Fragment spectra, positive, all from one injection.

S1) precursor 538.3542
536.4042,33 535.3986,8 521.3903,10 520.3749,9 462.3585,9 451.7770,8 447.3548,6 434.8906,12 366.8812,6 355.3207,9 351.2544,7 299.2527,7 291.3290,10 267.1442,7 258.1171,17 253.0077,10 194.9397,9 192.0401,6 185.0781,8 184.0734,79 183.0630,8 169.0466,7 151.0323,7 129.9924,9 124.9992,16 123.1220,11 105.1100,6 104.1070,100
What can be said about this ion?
Tentatively the lipid LPC 18:1;O (C26H52NO8P, [M+H]+). (p = 0.58). tR 7.1 min.
Peak assignments: 104.1070: C5H14NO+ | 124.9992: C2H6O4P+ | 183.0630: C9H11O4+ | 192.0401: C6H11NO4P+ | 355.3207: C22H43O3+ loss of C4H10NO5P

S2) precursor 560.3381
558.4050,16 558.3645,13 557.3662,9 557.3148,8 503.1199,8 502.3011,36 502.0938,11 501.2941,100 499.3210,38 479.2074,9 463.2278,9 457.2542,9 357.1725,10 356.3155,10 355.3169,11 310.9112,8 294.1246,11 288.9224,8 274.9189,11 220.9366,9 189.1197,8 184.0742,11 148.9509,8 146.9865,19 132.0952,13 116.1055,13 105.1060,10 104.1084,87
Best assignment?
Tentative composition C26H52NNaO8P+. Another ion of the same compound would help confirm this. (p = 0.70). tR 7.1 min.
Peak assignments: 104.1084: C5H14NO+ | 116.1055: C6H14NO+ | 355.3169: C22H43O3+ | 356.3155: C21H42NO3+

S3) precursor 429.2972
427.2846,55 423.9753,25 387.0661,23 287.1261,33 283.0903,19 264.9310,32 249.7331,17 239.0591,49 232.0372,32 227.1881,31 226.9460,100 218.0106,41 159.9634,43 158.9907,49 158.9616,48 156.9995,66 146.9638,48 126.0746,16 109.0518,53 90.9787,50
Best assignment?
Tentative composition C27H41O4+. This scan alone may not settle the call. Some main peaks are unassigned, so the spectrum may be mixed. tR 7.1 min.

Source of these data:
Source given for the study: Scleractinia
MS platform: maXis
Preparation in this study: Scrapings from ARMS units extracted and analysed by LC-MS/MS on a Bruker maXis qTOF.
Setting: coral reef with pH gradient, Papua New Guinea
Method: maXis qTOF LC-MS
Material: ARMS unit scrapings
Title: Papua New Guinea pH gradient ARMS
Keywords: marine, coral, ARMS
MassIVE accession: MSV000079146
